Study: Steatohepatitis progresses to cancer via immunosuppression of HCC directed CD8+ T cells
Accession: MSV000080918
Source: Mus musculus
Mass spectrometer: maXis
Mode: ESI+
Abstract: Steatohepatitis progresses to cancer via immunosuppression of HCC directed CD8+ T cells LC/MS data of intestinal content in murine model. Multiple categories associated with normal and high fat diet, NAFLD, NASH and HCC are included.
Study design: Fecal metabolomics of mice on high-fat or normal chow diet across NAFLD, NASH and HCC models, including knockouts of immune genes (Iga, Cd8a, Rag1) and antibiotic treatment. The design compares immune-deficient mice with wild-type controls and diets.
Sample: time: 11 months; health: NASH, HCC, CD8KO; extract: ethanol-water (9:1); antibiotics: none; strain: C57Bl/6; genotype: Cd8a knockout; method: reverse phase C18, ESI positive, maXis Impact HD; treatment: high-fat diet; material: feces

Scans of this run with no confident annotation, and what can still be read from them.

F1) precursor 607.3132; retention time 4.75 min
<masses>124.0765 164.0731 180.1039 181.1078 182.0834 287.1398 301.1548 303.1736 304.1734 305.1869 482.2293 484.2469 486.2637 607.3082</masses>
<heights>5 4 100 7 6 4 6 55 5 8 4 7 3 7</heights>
<ion>"C7H10NO+" "" "C10H14NO2+" "" "C9H12NO3+" "" "" "" "C21H22NO+" "" "C26H32N3O6+ loss of C7H11NO" "" "" ""</ion>
Result: Likely formula C33H42N4O7 ([M+H]+, ion C33H43N4O7+).

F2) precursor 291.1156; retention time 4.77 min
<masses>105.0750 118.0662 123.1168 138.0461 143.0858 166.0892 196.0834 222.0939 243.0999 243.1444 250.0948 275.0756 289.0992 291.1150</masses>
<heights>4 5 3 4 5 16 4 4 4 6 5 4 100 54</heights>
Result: Tentative composition C18H15N2O2+. This scan alone may not settle the call.

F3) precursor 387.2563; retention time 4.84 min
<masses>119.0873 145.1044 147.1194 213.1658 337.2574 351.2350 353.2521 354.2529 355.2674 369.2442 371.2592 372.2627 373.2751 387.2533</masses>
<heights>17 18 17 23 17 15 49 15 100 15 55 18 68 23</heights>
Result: Composition C24H35O4+; not identified further. Possibly formed in the source.

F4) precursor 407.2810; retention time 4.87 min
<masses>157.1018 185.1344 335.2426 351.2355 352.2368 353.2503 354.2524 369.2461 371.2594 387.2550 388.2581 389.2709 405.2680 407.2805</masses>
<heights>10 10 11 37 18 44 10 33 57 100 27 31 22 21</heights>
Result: Likely formula C24H38O5 ([M+H]+, ion C24H39O5+).

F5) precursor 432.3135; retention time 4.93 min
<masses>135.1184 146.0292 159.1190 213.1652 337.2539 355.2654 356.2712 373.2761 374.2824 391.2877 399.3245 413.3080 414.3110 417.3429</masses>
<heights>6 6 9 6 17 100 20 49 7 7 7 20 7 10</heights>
<ion>"C10H15+" "" "C12H15+" "C16H21+" "C24H33O+ loss of C2H9NO3" "C24H35O2+ loss of C2H7NO2" "" "C24H37O3+ loss of C2H5NO" "" "C24H39O4+ loss of C2H3N" "" "" "" ""</ion>
Result: Tentative composition C26H42NO4+. This scan alone may not settle the call.

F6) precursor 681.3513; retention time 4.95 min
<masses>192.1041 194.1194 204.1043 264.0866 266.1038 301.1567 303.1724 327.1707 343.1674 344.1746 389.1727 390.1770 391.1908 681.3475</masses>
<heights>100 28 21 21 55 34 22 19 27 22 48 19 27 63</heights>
<ion>"C11H14NO2+" "C11H16NO2+" "C12H14NO2+" "" "C13H16NO5+" "" "" "" "" "" "" "" "" "C36H49N4O9+ precursor"</ion>
Result: Tentative composition C36H49N4O9+.

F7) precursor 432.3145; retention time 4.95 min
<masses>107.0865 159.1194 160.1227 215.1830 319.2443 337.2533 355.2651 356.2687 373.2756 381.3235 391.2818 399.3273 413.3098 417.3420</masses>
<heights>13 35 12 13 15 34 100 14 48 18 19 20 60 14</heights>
<ion>"C8H11+" "C12H15+" "" "C16H23+" "C24H31+ loss of C2H11NO4" "C24H33O+ loss of C2H9NO3" "C24H35O2+ loss of C2H7NO2" "" "C24H37O3+ loss of C2H5NO" "" "" "" "" ""</ion>
Result: Tentative composition C26H42NO4+. This scan alone may not settle the call.

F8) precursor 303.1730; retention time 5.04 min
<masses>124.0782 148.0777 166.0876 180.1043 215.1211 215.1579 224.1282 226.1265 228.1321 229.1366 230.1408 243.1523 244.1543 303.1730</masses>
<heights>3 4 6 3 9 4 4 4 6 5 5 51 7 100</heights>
<ion>"C7H10NO+ loss of C10H13NO2" "C9H10NO+ loss of C8H13NO2" "C9H12NO2+ loss of C8H11NO" "C10H14NO2+ loss of C7H9NO" "C13H15N2O+ loss of C4H8O2" "C14H19N2+ loss of C3H4O3" "C12H18NO3+ loss of C5H5N" "C15H16NO+ loss of C2H7NO2" "" "C14H17N2O+ loss of C3H6O2" "" "C15H19N2O+ loss of C2H4O2" "" "C17H23N2O3+ precursor"</ion>
Result: Tentative composition C17H23N2O3+. This scan alone may not settle the call.

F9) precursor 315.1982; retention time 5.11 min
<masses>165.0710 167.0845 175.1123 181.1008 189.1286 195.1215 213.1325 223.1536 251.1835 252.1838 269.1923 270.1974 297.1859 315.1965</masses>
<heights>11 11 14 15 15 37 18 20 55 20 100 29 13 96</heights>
<ion>"C13H9+ loss of C7H18O3" "" "C12H15O+ loss of C8H12O2" "C14H13+ loss of C6H14O3" "C13H17O+ loss of C7H10O2" "" "" "" "C19H23+ loss of CH2O2 + H2O" "" "C19H25O+ loss of CH2O2" "" "C20H25O2+ loss of H2O" "C20H27O3+ precursor"</ion>
Result: Tentative composition C20H27O3+.
Structure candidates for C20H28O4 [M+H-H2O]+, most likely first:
- CC(C)(O)c1ccc2c(c1)C(O)CC1C(C)(C(=O)O)CCCC21C 0.14
- something else 0.86

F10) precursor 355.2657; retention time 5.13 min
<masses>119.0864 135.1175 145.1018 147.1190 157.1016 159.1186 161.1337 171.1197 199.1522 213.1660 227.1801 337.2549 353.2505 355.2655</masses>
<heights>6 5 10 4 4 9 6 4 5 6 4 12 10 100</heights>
<ion>"C9H11+" "C10H15+" "C11H13+" "C11H15+" "C12H13+ loss of C12H22O2" "C12H15+ loss of C12H20O2" "C12H17+ loss of C12H18O2" "C13H15+ loss of C11H20O2" "" "C16H21+ loss of C8H14O2" "C17H23+ loss of C7H12O2" "C24H33O+ loss of H2O" "" "C24H35O2+ precursor"</ion>
Result: Tentative composition C24H35O2+.

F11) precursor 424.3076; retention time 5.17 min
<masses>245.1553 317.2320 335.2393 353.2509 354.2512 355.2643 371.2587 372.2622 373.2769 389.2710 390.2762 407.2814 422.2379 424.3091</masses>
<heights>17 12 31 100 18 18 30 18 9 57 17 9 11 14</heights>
<ion>"" "C17H33O5+ loss of C7H9N" "C24H31O+ loss of H11NO4" "C24H33O2+ loss of H9NO3" "" "" "C24H35O3+ loss of 2 H2O + NH3" "" "" "C24H37O4+ loss of H2O + NH3" "" "C24H39O5+ loss of NH3" "" "C24H42NO5+ precursor"</ion>
Result: Likely 3-alpha-7-beta-12-keto, CC(CCC(=O)O)C1CCC2C3C(O)CC4CC(O)CCC4(C)C3CC(=O)C12C or a close isomer (C24H38O5, [M+NH4]+). Likely class: Steroids and steroid derivatives.
Structure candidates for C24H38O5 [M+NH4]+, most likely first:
- 3-alpha-7-beta-12-keto, CC(CCC(=O)O)C1CCC2C3C(O)CC4CC(O)CCC4(C)C3CC(=O)C12C 0.47
- 3alpha,12beta-Dihydroxy-11-oxo-5beta-cholan-24-oic Acid, CC(CCC(=O)O)C1CCC2C3CCC4CC(O)CCC4(C)C3C(=O)C(O)C12C 0.03
- something else 0.50

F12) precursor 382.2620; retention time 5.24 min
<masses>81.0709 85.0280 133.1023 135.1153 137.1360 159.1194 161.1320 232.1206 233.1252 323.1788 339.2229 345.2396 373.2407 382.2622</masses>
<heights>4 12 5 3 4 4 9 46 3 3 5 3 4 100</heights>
<ion>"C6H9+" "C4H5O2+" "C10H13+" "" "" "C12H15+" "C12H17+" "C10H18NO5+ loss of C11H18" "" "" "C19H31O5+ loss of C2H5N" "" "" "C21H36NO5+ precursor"</ion>
Result: Tentative composition C21H36NO5+. This scan alone may not settle the call.

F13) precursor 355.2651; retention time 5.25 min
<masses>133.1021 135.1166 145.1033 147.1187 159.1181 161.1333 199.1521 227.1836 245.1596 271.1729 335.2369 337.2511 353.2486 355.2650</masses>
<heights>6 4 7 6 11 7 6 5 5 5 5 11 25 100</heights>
<ion>"C10H13+" "C10H15+" "C11H13+" "C11H15+" "C12H15+ loss of C12H20O2" "C12H17+ loss of C12H18O2" "C15H19+ loss of C9H16O2" "C17H23+ loss of C7H12O2" "" "C18H23O2+ loss of C6H12" "" "" "" "C24H35O2+ precursor"</ion>
Result: Composition C24H35O2+; not identified further. This scan alone may not settle the call.
Structure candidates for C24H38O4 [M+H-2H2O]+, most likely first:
- Apocholic acid, CC(CCC(=O)O)C1CCC2=C3CCC4CC(O)CCC4(C)C3CC(O)C21C 0.19
- 7alpha-hydroxy-3-oxo-5beta-cholan-24-oate, CC(CCC(=O)O)C1CCC2C3C(O)CC4CC(=O)CCC4(C)C3CCC12C 0.14
- CC(CCC(=O)O)C1CCC2C3C(O)CC4CCC=CC4(C)C3CC(O)C12C 0.10
- CC(CCC(=O)O)C1CCC2C3CC(=O)C4CC(O)CCC4(C)C3CCC12C 0.07
- something else 0.50

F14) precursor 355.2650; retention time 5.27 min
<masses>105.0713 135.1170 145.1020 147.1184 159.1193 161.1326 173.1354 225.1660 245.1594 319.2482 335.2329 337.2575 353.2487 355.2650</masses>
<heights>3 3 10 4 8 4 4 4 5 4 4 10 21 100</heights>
<ion>"C8H9+" "C10H15+" "C11H13+" "C11H15+" "C12H15+ loss of C12H20O2" "C12H17+ loss of C12H18O2" "C13H17+ loss of C11H18O2" "C17H21+ loss of C7H14O2" "" "C24H31+ loss of 2 H2O" "" "C24H33O+ loss of H2O" "" "C24H35O2+ precursor"</ion>
Result: Tentative composition C24H35O2+.

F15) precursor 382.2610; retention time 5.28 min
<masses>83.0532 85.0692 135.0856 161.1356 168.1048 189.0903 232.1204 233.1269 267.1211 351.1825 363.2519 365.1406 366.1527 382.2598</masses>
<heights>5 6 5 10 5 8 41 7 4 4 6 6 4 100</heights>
<ion>"" "" "" "C12H17+" "C9H14NO2+" "C12H13O2+ loss of C9H23NO3" "C10H18NO5+ loss of C11H18" "" "" "" "" "" "" "C21H36NO5+ precursor"</ion>
Result: Tentative composition C21H36NO5+. This scan alone may not settle the call.

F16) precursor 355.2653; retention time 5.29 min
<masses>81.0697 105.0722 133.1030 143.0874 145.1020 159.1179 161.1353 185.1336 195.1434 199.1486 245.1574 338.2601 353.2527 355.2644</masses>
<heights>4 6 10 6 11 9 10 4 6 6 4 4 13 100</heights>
<ion>"C6H9+" "C8H9+" "C10H13+" "C11H11+" "C11H13+" "C12H15+ loss of C12H20O2" "C12H17+ loss of C12H18O2" "C14H17+ loss of C10H18O2" "" "C15H19+ loss of C9H16O2" "C16H21O2+ loss of C8H14" "" "" "C24H35O2+ precursor"</ion>
Result: Composition C24H35O2+; not identified further. This scan alone may not settle the call.

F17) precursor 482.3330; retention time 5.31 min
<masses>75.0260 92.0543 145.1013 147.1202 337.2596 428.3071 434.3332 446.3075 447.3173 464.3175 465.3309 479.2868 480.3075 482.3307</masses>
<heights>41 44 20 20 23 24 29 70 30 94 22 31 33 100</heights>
<ion>"C3H7S+" "C3H10NS+" "C11H13+" "C8H19S+" "C21H37OS+ loss of C6H11NO3" "" "" "C27H44NO2S+ loss of 2 H2O" "" "" "" "" "" "C27H48NO4S+ precursor"</ion>
Result: Composition C27H48NO4S+; not identified further. Likely class: Steroids and steroid derivatives. This scan alone may not settle the call.

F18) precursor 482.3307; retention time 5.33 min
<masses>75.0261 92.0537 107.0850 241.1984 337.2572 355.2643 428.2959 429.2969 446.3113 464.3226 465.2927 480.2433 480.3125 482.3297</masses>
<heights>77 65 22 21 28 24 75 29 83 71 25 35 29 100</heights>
<ion>"C3H7S+" "C3H10NS+" "C8H11+" "" "" "C24H35O2+ loss of C3H13NO2S" "" "" "C27H44NO2S+ loss of 2 H2O" "C27H46NO3S+ loss of H2O" "" "" "" "C27H48NO4S+ precursor"</ion>
Result: Tentatively CSCCNC(=O)CCC(C)C1CCC2C3C(O)CC4CC(O)CCC4(C)C3CC(O)C12C or a related isomer (C27H47NO4S, [M+H]+). Likely class: Steroids and steroid derivatives. This scan alone may not settle the call.
Structure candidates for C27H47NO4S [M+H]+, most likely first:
- CSCCNC(=O)CCC(C)C1CCC2C3C(O)CC4CC(O)CCC4(C)C3CC(O)C12C 0.33
- CSCCNC(=O)CCC(C)C1CCC2C3C(O)C(O)C4CC(O)CCC4(C)C3CCC12C 0.10
- something else 0.57

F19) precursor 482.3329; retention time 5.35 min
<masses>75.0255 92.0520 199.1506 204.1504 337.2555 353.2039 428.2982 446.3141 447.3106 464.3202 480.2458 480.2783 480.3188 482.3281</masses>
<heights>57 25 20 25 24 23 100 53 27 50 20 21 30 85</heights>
<ion>"C3H7S+" "" "C15H19+" "" "" "" "" "C27H44NO2S+ loss of 2 H2O" "" "C27H46NO3S+ loss of H2O" "" "" "" "C27H48NO4S+ precursor"</ion>
Result: Tentatively CSCCNC(=O)CCC(C)C1CCC2C3C(O)CC4CC(O)CCC4(C)C3CC(O)C12C or a related isomer (C27H47NO4S, [M+H]+). Likely class: Steroids and steroid derivatives. This scan alone may not settle the call.
Structure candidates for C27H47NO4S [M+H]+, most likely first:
- CSCCNC(=O)CCC(C)C1CCC2C3C(O)CC4CC(O)CCC4(C)C3CC(O)C12C 0.33
- CSCCNC(=O)CCC(C)C1CCC2C3C(O)C(O)C4CC(O)CCC4(C)C3CCC12C 0.10
- something else 0.57

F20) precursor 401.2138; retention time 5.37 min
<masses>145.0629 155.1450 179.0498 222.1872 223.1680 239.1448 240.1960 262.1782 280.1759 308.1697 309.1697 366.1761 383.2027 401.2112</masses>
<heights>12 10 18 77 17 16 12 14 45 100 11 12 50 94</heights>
<ion>"C5H9N2O3+" "C10H19O+" "" "C14H24NO+ loss of C5H9NO4S" "C9H23N2O4+ loss of C10H10OS" "" "C14H26NO2+ loss of C5H7NO3S" "" "C16H26NOS+ loss of C3H7NO4" "C17H26NO2S+ loss of C2H7NO3" "C17H25O5+ loss of C2H8N2S" "C19H28NO4S+ loss of H2O + NH3" "C19H31N2O4S+ loss of H2O" "C19H33N2O5S+ precursor"</ion>
Result: Likely formula C19H32N2O5S ([M+H]+, ion C19H33N2O5S+).

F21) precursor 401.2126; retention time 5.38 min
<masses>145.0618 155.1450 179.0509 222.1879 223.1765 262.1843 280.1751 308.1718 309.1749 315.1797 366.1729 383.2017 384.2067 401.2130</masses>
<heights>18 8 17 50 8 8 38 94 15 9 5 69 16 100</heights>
<ion>"C5H9N2O3+" "C10H19O+" "" "C14H24NO+ loss of C5H9NO4S" "" "" "C16H26NOS+ loss of C3H7NO4" "C17H26NO2S+ loss of C2H7NO3" "" "C15H27N2O3S+ loss of C4H6O2" "C19H28NO4S+ loss of H2O + NH3" "C19H31N2O4S+ loss of H2O" "" "C19H33N2O5S+ precursor"</ion>
Result: Likely formula C19H32N2O5S ([M+H]+, ion C19H33N2O5S+).

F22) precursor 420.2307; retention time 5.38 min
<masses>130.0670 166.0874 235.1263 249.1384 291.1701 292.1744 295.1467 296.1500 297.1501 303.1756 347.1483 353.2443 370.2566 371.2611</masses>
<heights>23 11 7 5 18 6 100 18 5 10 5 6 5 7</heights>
<ion>"C9H8N+" "C9H12NO2+" "C16H15N2+ loss of C9H15NO3" "" "C16H23N2O3+ loss of C9H7N" "" "C18H19N2O2+ loss of C7H11NO" "" "" "" "" "" "" ""</ion>
Result: Tentative composition C25H30N3O3+.

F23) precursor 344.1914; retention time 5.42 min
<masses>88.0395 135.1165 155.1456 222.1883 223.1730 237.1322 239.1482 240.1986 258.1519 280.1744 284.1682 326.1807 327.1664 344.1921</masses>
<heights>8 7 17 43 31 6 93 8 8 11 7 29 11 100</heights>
<ion>"C3H6NO2+" "C10H15+" "C10H19O+ loss of C7H11NO3S" "C14H24NO+ loss of C3H6O3S" "C14H23O2+ loss of C3H7NO2S" "C14H21OS+ loss of C3H9NO3" "C14H23OS+ loss of C3H7NO3" "C14H26NO2+ loss of C3H4O2S" "" "C16H26NOS+ loss of CH2O2 + H2O" "C15H26NO2S+ loss of C2H4O2" "C17H28NO3S+ loss of H2O" "C17H27O4S+ loss of NH3" "C17H30NO4S+ precursor"</ion>
Result: Likely formula C17H29NO4S ([M+H]+, ion C17H30NO4S+).

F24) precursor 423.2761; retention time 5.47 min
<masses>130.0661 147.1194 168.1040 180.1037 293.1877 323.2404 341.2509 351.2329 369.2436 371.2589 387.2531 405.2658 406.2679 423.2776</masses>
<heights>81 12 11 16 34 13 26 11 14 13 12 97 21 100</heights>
<ion>"" "C11H15+" "" "" "" "C23H31O+ loss of CH8O5" "C23H33O2+ loss of CH6O4" "C24H31O2+ loss of H8O4" "C24H33O3+ loss of 3 H2O" "" "C24H35O4+ loss of 2 H2O" "C24H37O5+ loss of H2O" "" "C24H39O6+ precursor"</ion>
Result: Tentative composition C24H39O6+. This scan alone may not settle the call.

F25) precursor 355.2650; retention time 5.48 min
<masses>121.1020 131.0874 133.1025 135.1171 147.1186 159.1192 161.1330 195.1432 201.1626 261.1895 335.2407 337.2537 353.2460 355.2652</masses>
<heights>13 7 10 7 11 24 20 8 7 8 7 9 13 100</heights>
<ion>"C9H13+" "C10H11+" "C10H13+" "C10H15+" "C11H15+" "C12H15+ loss of C12H20O2" "C12H17+ loss of C12H18O2" "" "" "C17H25O2+ loss of C7H10" "" "C24H33O+ loss of H2O" "" "C24H35O2+ precursor"</ion>
Result: Tentative composition C24H35O2+.

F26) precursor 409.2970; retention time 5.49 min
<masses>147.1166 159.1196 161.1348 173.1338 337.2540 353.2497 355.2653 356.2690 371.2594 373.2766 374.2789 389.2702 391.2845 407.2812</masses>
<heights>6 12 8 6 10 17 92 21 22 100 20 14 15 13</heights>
<ion>"C11H15+" "C12H15+" "C12H17+" "C13H17+" "C24H33O+ loss of H8O4" "" "C24H35O2+ loss of 3 H2O" "" "" "C24H37O3+ loss of 2 H2O" "" "" "C24H39O4+ loss of H2O" ""</ion>
Result: Likely Muricholic acid, CC(CCC(=O)O)C1CCC2C3C(O)C(O)C4CC(O)CCC4(C)C3CCC12C or a close isomer (C24H40O5, [M+H]+). Likely class: Steroids and steroid derivatives.
Structure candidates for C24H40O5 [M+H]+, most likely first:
- Muricholic acid, CC(CCC(=O)O)C1CCC2C3C(O)C(O)C4CC(O)CCC4(C)C3CCC12C 0.18
- 3alpha,11beta,12beta-Trihydroxy-5beta-cholan-24-oic Acid, CC(CCC(=O)O)C1CCC2C3CCC4CC(O)CCC4(C)C3C(O)C(O)C12C 0.04
- 3beta,5alpha,6beta-Trihydroxycholan-24-oic Acid, CC(CCC(=O)O)C1CCC2C3CC(O)C4(O)CC(O)CCC4(C)C3CCC12C 0.03
- something else 0.75

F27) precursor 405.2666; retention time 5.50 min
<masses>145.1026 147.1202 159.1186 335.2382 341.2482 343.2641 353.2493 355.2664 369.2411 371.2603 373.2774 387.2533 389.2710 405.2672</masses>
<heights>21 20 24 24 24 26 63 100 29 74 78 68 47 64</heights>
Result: Composition C24H37O5+; not identified further.

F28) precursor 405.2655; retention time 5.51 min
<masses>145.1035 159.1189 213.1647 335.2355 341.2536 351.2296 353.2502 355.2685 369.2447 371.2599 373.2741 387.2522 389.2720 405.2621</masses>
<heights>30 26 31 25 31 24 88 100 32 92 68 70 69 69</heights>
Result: Composition C24H37O5+; not identified further.

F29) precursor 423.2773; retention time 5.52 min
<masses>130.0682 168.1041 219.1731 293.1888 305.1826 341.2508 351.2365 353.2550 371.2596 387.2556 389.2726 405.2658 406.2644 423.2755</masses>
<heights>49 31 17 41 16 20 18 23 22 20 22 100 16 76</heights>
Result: Tentative composition C24H39O6+. This scan alone may not settle the call.
